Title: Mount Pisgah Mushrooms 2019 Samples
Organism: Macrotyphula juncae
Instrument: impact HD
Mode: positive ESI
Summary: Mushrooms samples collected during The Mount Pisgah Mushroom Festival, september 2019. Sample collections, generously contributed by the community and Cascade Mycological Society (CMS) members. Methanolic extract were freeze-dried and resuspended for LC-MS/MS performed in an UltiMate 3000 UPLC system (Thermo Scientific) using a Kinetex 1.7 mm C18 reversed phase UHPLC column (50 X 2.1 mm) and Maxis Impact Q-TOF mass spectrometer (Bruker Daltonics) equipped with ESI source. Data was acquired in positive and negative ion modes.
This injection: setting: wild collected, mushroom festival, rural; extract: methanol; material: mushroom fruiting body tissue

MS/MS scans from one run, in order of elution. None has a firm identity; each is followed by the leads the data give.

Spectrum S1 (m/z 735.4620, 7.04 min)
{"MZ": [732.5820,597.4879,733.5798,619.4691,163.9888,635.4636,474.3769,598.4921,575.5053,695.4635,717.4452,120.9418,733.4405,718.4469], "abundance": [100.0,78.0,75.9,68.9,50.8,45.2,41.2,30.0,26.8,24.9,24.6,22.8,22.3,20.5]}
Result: Best ion formula, uncertain: C39H69NaO9P+. This scan alone may not settle the call.

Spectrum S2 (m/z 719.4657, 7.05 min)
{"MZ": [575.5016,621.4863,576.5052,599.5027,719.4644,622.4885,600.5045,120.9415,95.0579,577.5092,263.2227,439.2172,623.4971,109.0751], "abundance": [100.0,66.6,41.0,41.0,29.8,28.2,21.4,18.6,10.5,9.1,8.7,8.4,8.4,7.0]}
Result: Best ion formula, uncertain: C39H69NaO8P+. This scan alone may not settle the call.

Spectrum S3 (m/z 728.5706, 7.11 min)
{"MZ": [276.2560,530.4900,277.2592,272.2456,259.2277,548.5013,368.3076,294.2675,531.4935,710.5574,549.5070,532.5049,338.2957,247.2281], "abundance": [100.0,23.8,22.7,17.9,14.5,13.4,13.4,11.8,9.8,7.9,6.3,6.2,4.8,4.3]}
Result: Best ion formula, uncertain: C41H78NO9+. This scan alone may not settle the call.

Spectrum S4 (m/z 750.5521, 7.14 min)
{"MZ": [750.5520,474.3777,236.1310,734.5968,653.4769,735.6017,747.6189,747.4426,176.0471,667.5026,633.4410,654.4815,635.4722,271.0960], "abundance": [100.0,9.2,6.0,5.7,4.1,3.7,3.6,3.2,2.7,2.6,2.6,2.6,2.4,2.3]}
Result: Best ion formula, uncertain: C43H76NO9+. This scan alone may not settle the call.

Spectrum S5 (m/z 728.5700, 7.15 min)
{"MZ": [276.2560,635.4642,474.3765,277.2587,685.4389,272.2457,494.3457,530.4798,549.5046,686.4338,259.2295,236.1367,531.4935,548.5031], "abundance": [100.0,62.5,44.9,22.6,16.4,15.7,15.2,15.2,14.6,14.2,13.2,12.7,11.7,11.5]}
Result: Best ion formula, uncertain: C41H78NO9+. This scan alone may not settle the call.

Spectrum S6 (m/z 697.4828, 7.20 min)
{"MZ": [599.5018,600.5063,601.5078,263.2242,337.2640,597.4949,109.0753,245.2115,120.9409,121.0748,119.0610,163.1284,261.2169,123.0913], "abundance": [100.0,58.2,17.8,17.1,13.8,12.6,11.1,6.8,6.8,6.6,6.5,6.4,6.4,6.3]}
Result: C39H70O8P+; most likely C39H69O8P as [M+H]+. No structure assigned.

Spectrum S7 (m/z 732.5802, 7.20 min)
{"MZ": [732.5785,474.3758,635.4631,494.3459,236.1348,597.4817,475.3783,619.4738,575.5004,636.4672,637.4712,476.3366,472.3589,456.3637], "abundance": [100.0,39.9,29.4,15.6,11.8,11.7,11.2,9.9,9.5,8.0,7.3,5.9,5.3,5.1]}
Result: Best ion formula, uncertain: C42H79NNaO7+. This ion alone may not settle the call.

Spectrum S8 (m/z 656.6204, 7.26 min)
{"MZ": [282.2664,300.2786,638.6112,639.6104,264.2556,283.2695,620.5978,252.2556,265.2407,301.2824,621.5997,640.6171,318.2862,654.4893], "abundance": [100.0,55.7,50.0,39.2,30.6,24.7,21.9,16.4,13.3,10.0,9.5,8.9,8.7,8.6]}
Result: Best ion formula, uncertain: C40H82NO5+.

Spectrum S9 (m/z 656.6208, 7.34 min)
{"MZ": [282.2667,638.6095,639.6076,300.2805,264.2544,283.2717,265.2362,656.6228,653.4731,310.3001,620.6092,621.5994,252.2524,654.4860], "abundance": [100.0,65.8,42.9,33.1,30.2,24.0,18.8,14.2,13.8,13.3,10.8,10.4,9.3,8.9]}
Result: Best ion formula, uncertain: C40H82NO5+. Much of the strong signal is not assigned to this ion.

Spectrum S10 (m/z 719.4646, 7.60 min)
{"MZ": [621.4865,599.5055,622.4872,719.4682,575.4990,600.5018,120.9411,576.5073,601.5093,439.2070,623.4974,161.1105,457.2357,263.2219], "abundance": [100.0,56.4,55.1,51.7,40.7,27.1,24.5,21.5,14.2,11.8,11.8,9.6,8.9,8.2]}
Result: Losses from the precursor: H3PO4 to 621.4865. No confident formula. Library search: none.

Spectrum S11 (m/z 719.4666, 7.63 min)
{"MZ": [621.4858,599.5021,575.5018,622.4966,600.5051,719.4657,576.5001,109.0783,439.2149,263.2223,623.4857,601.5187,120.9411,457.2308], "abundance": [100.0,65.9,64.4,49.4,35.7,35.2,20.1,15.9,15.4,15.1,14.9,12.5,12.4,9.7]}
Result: C39H69NaO8P+; most likely C39H69O8P as [M+Na]+. No structure assigned. Class: Glycerophospholipids. This scan alone may not settle the call.
Fragment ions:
621.4858: C39H66NaO4+ (loss of H3PO4)
599.5021: C37H68NaO4+ (loss of C2HO4P)
457.2308: C21H39NaO7P+
263.2223: C14H31O4+

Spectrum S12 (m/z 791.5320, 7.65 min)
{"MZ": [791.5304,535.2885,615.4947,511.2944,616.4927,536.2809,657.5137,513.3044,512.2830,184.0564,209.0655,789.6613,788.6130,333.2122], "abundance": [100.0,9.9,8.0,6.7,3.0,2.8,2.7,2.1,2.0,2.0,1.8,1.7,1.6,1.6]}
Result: Best ion formula, uncertain: C45H75O11+. This ion alone may not settle the call.

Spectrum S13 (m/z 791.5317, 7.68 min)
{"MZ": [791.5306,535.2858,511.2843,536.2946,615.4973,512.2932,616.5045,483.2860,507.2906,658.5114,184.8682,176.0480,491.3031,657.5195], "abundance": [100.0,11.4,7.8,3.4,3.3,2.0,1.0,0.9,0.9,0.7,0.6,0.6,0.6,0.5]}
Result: Best ion formula, uncertain: C45H75O11+. This ion alone may not settle the call.

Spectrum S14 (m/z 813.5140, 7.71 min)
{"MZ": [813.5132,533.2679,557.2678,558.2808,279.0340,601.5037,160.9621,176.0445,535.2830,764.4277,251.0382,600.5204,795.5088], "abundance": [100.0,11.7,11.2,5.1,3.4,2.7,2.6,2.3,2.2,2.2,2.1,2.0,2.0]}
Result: Best ion formula, uncertain: C45H74NaO11+. This scan alone may not settle the call.

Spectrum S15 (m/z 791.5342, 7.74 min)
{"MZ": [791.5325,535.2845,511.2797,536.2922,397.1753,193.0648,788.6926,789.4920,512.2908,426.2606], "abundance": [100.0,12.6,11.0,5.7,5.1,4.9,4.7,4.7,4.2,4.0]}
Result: Best ion formula, uncertain: C45H75O11+. This ion alone may not settle the call.
